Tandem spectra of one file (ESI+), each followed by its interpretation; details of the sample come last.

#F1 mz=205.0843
- LARGE (above 25% of base peak): 123.0805, 147.0417 [C7H8NaO2+], 151.0756 [C9H11O2+], 169.0860 [C9H13O3+], 205.0837 [C10H14NaO3+ precursor]
- MEDIUM (5-25%): 81.0700 [C6H9+], 93.0700 [C7H9+], 95.0857 [C7H11+], 99.0440 [C5H7O2+], 107.0855 [C8H11+], 111.0804 [C7H11O+], 127.0756 [C7H11O2+], 133.0649 [C9H9O+], 135.0802 [C9H11O+], 141.0912 [C8H13O2+], 170.0898, 171.1017, 187.0966
Annotation: Ion C10H14NaO3+, likely [M+Na]+ of C10H14O3; structure open. A better scan would help confirm this. Retention 1.3 min.

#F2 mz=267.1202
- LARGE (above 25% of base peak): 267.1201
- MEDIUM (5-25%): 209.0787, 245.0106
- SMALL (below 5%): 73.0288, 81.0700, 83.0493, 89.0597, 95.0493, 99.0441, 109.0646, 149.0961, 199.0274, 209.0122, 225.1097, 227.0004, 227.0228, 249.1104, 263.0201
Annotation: Ion formula probably C12H20NaO5+. A better scan would help confirm this. Retention 1.3 min.

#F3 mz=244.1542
- LARGE (above 25% of base peak): 140.0468 [C7H8O3+•], 155.0704 [C8H11O3+], 181.0496, 193.0496
- MEDIUM (5-25%): 61.0289 [C2H5O2+], 95.0492 [C6H7O+], 102.0914, 123.0441 [C7H7O2+], 133.0284 [C8H5O2+], 137.0598, 156.0739, 165.0547, 179.0704, 180.0417, 182.0530, 195.0654, 207.0654, 225.0761
Annotation: Ion C12H22NO4+, likely [M+NH4]+ of C12H18O4; structure open. Retention 1.3 min.

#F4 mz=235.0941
- LARGE (above 25% of base peak): 95.0492 [C6H7O+], 137.0597 [C8H9O2+], 153.0913 [C9H13O2+], 155.1067 [C9H15O2+], 163.0755 [C10H11O2+], 181.0861 [C10H13O3+], 195.0627 [C8H12NaO4+], 199.0966 [C10H15O4+], 201.0757, 235.0940 [C11H16NaO4+ precursor]
- MEDIUM (5-25%): 97.0649 [C6H9O+], 99.0441 [C5H7O2+], 109.0650 [C7H9O+], 125.0961, 135.0804 [C9H11O+], 139.0757 [C8H11O2+], 141.0912 [C8H13O2+], 155.0704 [C8H11O3+]
Annotation: Ion formula probably C11H16NaO4+. A better scan would help confirm this. Retention 1.4 min.

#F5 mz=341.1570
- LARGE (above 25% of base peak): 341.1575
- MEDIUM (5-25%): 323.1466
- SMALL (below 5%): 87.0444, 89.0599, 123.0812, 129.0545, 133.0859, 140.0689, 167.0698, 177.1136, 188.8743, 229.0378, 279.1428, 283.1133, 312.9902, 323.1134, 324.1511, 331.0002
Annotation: Precursor loses H2O to 323.1466. Small ions: 89.0599 C4H9O2+, 87.0444 C4H7O2+. Ranked ion formulas (unconfirmed): C12H25N2O9+ (score 0.12, explains 65%). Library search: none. Retention 1.4 min.

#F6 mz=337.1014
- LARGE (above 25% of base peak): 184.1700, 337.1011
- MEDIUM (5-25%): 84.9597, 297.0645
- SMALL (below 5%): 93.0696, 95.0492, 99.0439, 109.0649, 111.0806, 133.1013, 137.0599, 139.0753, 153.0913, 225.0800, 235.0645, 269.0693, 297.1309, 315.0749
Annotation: Small ions: 133.1013 C10H13+, 93.0696 C7H9+. Formula: undetermined. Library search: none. Retention 1.4 min.

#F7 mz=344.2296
- LARGE (above 25% of base peak): 87.0442 [C4H7O2+], 105.0336 [C7H5O+], 163.0755 [C10H11O2+], 175.0965 [C8H15O4+], 181.0497
- MEDIUM (5-25%): 89.0597 [C4H9O2+], 97.0286 [C5H5O2+], 106.0371, 131.0701 [C6H11O3+], 137.0596 [C8H9O2+], 164.0789, 173.0806 [C8H13O4+], 182.0276, 263.1484 [C12H23O6+]
- SMALL (below 5%): 73.0287, 157.0861, 176.1000, 287.0433
Annotation: Likely heptaethylene glycol, OCCOCCOCCOCCOCCOCCOCCO (C14H30O8, [M+NH4]+). Retention 1.4 min.
Possible structures for C14H30O8 [M+NH4]+ (probability): heptaethylene glycol, OCCOCCOCCOCCOCCOCCOCCO (0.71) | something else (0.29)

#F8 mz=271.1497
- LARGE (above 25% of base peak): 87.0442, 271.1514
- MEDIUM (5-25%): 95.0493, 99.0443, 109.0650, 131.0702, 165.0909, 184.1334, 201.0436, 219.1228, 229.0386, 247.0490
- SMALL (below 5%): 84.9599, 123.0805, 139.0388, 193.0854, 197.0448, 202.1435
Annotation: Small ions: 87.0442 C4H7O2+. Formula: undetermined. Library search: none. Retention 1.4 min.

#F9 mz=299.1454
- LARGE (above 25% of base peak): 299.1459 [C13H24NaO6+ precursor]
- MEDIUM (5-25%): 87.0442 [C4H7O2+], 281.1356 [C13H22NaO5+]
- SMALL (below 5%): 70.0653, 89.0599 [C4H9O2+], 95.0492 [C6H7O+], 99.0441 [C5H7O2+], 109.0649 [C7H9O+], 131.0703 [C6H11O3+], 133.0859 [C6H13O3+], 167.0691 [C7H12NaO3+], 175.0967 [C8H15O4+], 179.0701 [C10H11O3+], 219.1230 [C10H19O5+], 229.0383, 237.1341 [C10H21O6+], 251.1250 [C12H20NaO4+], 282.1381
Annotation: Ion C13H24NaO6+, likely [M+Na]+ of C13H24O6; structure open. A better scan would help confirm this. Retention 1.4 min.

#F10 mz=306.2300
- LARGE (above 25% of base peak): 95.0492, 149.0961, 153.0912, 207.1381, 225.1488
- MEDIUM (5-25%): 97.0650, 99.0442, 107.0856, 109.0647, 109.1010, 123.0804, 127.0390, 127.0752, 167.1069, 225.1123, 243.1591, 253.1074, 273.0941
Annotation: Formula: undetermined. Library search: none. Retention 1.4 min.

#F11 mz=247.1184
- LARGE (above 25% of base peak): 85.0650 [C5H9O+], 125.0962, 135.0805 [C9H11O+], 141.0546 [C7H9O3+], 153.0911 [C9H13O2+], 167.1069 [C10H15O2+], 195.1017, 213.1123
- MEDIUM (5-25%): 107.0856 [C8H11+], 109.0649 [C7H9O+], 139.0754 [C8H11O2+], 149.0962 [C10H13O+], 151.0755 [C9H11O2+], 167.0705 [C9H11O3+], 171.1017 [C9H15O3+], 183.1018 [C10H15O3+], 185.1172 [C10H17O3+], 231.0867 [C10H15O6+]
Annotation: Ion formula probably C11H19O6+. Retention 1.4 min.

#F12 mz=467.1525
- LARGE (above 25% of base peak): 467.1527 [C20H28NaO11+ precursor]
- MEDIUM (5-25%): 139.0390 [C7H7O3+], 225.1099 [C10H18NaO4+], 267.1201 [C12H20NaO5+], 304.0910 [C14H17NaO6+•], 305.0992 [C14H18NaO6+]
- SMALL (below 5%): 52.0340, 58.9693, 59.0757, 123.0442 [C7H7O2+], 185.0424 [C6H10NaO5+], 207.0618 [C9H12NaO4+], 223.0946 [C10H16NaO4+], 265.1034 [C12H18NaO5+], 289.0678 [C13H14NaO6+], 291.0862 [C15H15O6+], 306.1016
Annotation: Ion formula probably C20H28NaO11+. A better scan would help confirm this. Retention 1.4 min.
Possible structures for C20H28O11 [M+Na]+ (probability): C=CC1C(OC2OC(CO)C(O)C(O)C2O)OC=C(C(=O)OC)C1C=CCC(=O)OC (0.10) | something else (0.90)

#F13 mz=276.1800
- LARGE (above 25% of base peak): 74.0967 [C4H12N+], 84.0809 [C5H10N+], 95.0493 [C6H7O+], 99.0441 [C5H7O2+], 99.0804 [C6H11O+], 109.0649 [C7H9O+], 130.0861 [C6H12NO2+], 153.0920, 177.0921 [C11H13O2+], 181.0861 [C10H13O3+], 195.1014 [C11H15O3+], 205.0872, 223.0971, 223.1327 [C13H19O3+], 230.1391 [C11H20NO4+], 235.1689, 241.1069, 259.1152
Annotation: Ion formula probably C13H26NO5+. Another ion of the same compound would help confirm this. Retention 1.5 min.

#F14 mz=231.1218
- LARGE (above 25% of base peak): 85.0649 [C5H9O+], 93.0700 [C7H9+], 95.0492 [C6H7O+], 99.0442 [C5H7O2+], 107.0856 [C8H11+], 109.0649 [C7H9O+], 125.0962, 135.0804 [C9H11O+], 139.0391, 141.0546 [C7H9O3+], 151.0757 [C9H11O2+], 153.0912 [C9H13O2+], 167.1067 [C10H15O2+], 169.0862 [C9H13O3+], 195.0653, 195.1017 [C11H15O3+], 197.0812 [C10H13O4+], 231.1209 [C11H19O5+ precursor]
Annotation: Ion formula C11H19O5+; adduct and structure open. Another ion of the same compound would help confirm this. Retention 1.5 min.

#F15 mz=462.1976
- LARGE (above 25% of base peak): 81.0337 [C5H5O+], 99.0441 [C5H7O2+], 129.0547 [C6H9O3+], 133.0649 [C9H9O+], 167.0704 [C9H11O3+], 235.0967 [C13H15O4+], 265.1070 [C14H17O5+]
- MEDIUM (5-25%): 69.0339 [C4H5O+], 85.0286 [C4H5O2+], 130.0580, 159.0805 [C11H11O+], 173.0599 [C11H9O2+], 187.0754 [C12H11O2+], 205.0861 [C12H13O3+], 219.1020 [C13H15O3+], 247.0966 [C14H15O4+], 283.1169 [C14H19O6+]
- SMALL (below 5%): 266.1102
Annotation: Ion C20H32NO11+, likely [M+NH4]+ of C20H28O11; structure open. Retention 1.5 min.

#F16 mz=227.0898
- LARGE (above 25% of base peak): 109.0649 [C7H9O+], 227.0898 [C11H15O5+ precursor]
- MEDIUM (5-25%): 81.0701 [C6H9+], 93.0700 [C7H9+], 95.0493 [C6H7O+], 99.0441 [C5H7O2+], 107.0855 [C8H11+], 123.0805, 125.0598 [C7H9O2+], 126.0551, 127.0754 [C7H11O2+], 149.0964 [C10H13O+], 151.0755 [C9H11O2+], 165.0913 [C10H13O2+], 167.0705 [C9H11O3+], 183.1017 [C10H15O3+], 193.0860, 209.1180
Annotation: Ion formula probably C11H15O5+. A better scan would help confirm this. Retention 1.5 min.

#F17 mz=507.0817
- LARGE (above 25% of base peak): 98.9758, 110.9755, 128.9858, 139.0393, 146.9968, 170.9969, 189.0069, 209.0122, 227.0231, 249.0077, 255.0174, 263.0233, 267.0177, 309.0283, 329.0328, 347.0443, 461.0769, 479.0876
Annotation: Reads as metal adduct ion. Retention 1.5 min.

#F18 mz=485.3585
- LARGE (above 25% of base peak): 102.0914 [C5H12NO+], 485.3587 [C26H49N2O6+ precursor]
- MEDIUM (5-25%): 123.1169 [C9H15+], 128.1070 [C7H14NO+], 302.1958 [C15H28NO5+]
- SMALL (below 5%): 81.0701, 84.0810, 103.0947, 184.1696
Annotation: Likely CC1(C)CC(OC(=O)CCC(=O)OC2CC(C)(C)N(CCO)C(C)(C)C2)CC(C)(C)N1CCO (C26H48N2O6, [M+H]+). Class: Piperidines. Retention 1.5 min.
Possible structures for C26H48N2O6 [M+H]+ (probability): CC1(C)CC(OC(=O)CCC(=O)OC2CC(C)(C)N(CCO)C(C)(C)C2)CC(C)(C)N1CCO (0.72) | CCON1C(C)(C)CC(OC(=O)CCC(=O)OC2CC(C)(C)N(OCC)C(C)(C)C2)CC1(C)C (0.04) | something else (0.24)

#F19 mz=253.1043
- LARGE (above 25% of base peak): 253.1047 [C11H18NaO5+ precursor]
- MEDIUM (5-25%): 56.9652, 87.0443 [C4H7O2+], 95.0492 [C6H7O+], 97.0649 [C6H9O+], 99.0441 [C5H7O2+], 109.0649 [C7H9O+], 121.0649 [C8H9O+], 123.0803, 125.0597 [C7H9O2+], 139.0392 [C7H7O3+], 149.0961 [C10H13O+], 151.0388 [C8H7O3+], 165.0910 [C10H13O2+], 189.0910, 209.1175, 235.0966, 235.1330
Annotation: Ion formula probably C11H18NaO5+. Retention 1.5 min.
Possible structures for C11H18O5 [M+Na]+ (probability): diethyl oxane-4,4-dicarboxylate, CCOC(=O)C1(C(=O)OCC)CCOCC1 (0.15) | something else (0.85)

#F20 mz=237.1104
- LARGE (above 25% of base peak): 237.1099 [C11H18NaO4+ precursor]
- MEDIUM (5-25%): 95.0492 [C6H7O+], 201.0755, 201.1116 [C10H17O4+]
- SMALL (below 5%): 81.0701 [C6H9+], 99.0443 [C5H7O2+], 102.0915, 107.0860 [C8H11+], 109.0649 [C7H9O+], 135.0808 [C9H11O+], 137.0602 [C8H9O2+], 155.0704 [C8H11O3+], 167.0706 [C9H11O3+], 177.0912 [C11H13O2+], 191.1063, 197.0488, 219.1008 [C11H16NaO3+], 220.0932
Annotation: Ion C11H18NaO4+, likely [M+Na]+ of C11H18O4; structure open. Retention 1.6 min.

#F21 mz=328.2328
- LARGE (above 25% of base peak): 89.0598 [C4H9O2+], 133.0860 [C6H13O3+], 283.1749 [C12H27O7+]
- MEDIUM (5-25%): 177.1123 [C8H17O4+], 195.1226 [C8H19O5+], 284.1783, 328.2328 [C14H34NO7+ precursor]
- SMALL (below 5%): 87.0444, 90.0631, 134.0894, 178.1159, 239.1489 [C10H23O6+]
Annotation: [M+NH4]+ of C14H30O7; best candidate, uncertain: CCOCCOCCOCCOCCOCCOCCO. Class: Organooxygen compounds. Retention 1.6 min.
Possible structures for C14H30O7 [M+NH4]+ (probability): CCOCCOCCOCCOCCOCCOCCO (0.63) | something else (0.37)

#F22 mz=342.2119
- LARGE (above 25% of base peak): 103.0391 [C4H7O3+], 181.0496 [C9H9O4+]
- MEDIUM (5-25%): 81.0338 [C5H5O+], 85.0287 [C4H5O2+], 87.0442 [C4H7O2+], 89.0598 [C4H9O2+], 105.0335 [C7H5O+], 131.0706 [C6H11O3+], 133.0860 [C6H13O3+], 140.0468, 155.0705 [C8H11O3+], 163.0755 [C10H11O2+], 177.1124 [C8H17O4+], 297.1539 [C12H25O8+], 325.0922
- SMALL (below 5%): 69.0338 [C4H5O+], 109.0284 [C6H5O2+], 251.1488 [C11H23O6+]
Annotation: Ion formula probably C14H32NO8+. Retention 1.6 min.

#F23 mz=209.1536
- LARGE (above 25% of base peak): 71.0495 [C4H7O+], 84.9599, 99.0441 [C5H7O2+], 107.0856 [C8H11+], 109.0649 [C7H9O+], 121.0648 [C8H9O+], 123.0805, 125.0599 [C7H9O2+], 133.1013 [C10H13+], 141.0547, 149.0963 [C10H13O+], 151.0755 [C9H11O2+], 151.1118 [C10H15O+], 169.0497
- MEDIUM (5-25%): 111.0443 [C6H7O2+], 121.1012, 149.0599, 191.1066
Annotation: Ion formula C13H21O2+; adduct and structure open. Retention 1.6 min.

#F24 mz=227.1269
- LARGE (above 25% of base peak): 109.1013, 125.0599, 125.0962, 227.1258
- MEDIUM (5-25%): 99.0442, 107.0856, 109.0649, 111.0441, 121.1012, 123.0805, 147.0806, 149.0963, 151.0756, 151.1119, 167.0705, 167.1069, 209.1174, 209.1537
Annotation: Precursor loses H2O to 209.1174, C2H4O2 to 167.1069. Ranked ion formulas (unconfirmed): C12H19O4+ (score 0.90, explains 95%). If C12H19O4+: fragments: 209.1174 C12H17O3+, 167.1069 C10H15O2+, 167.0705 C9H11O3+, 151.1119 C10H15O+, 151.0756 C9H11O2+, 149.0963 C10H13O+, 147.0806 C10H11O+, 125.0599 C7H9O2+, 111.0441 C6H7O2+, 109.1013 C8H13+, 109.0649 C7H9O+, 107.0856 C8H11+, 99.0442 C5H7O2+. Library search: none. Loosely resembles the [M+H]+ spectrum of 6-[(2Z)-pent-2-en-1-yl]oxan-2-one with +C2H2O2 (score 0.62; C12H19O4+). Retention 1.6 min.

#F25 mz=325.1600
- LARGE (above 25% of base peak): 325.1615 [C15H26NaO6+ precursor]
- MEDIUM (5-25%): 307.1509 [C15H24NaO5+]
- SMALL (below 5%): 70.0654, 87.0441 [C4H7O2+], 95.0488 [C6H7O+], 99.0441 [C5H7O2+], 109.0648 [C7H9O+], 151.0749 [C9H11O2+], 239.0587, 257.0694, 307.1156, 308.1529
Annotation: Ion C15H26NaO6+, likely [M+Na]+ of C15H26O6; structure open. Retention 1.6 min.

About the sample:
Source: Homo sapiens
Instrument: Q Exactive
Run details: method: C18 reverse phase, positive ESI, Q Exactive; material: arm skin swab; extract: ethanol-water (9:1); time: day 4
